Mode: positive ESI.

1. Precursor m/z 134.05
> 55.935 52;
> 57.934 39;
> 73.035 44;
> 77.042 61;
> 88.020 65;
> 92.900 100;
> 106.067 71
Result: Likely inorganic or metal-containing ion. This scan alone may not settle the call. Estimated probability 0.78. It comes off at 1.9 min.

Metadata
Sample origin: Mus musculus
Acquired on: ABI Sciex 5600 TripleTOF
This injection: treatment: none (chow diet); genotype: Ahr knockout (Ahr-/-); material: serum; chromatography: Reversed phase; ACQUITY UPLC BEH C18 (100 x 2.1mm,1.7um)
Dataset: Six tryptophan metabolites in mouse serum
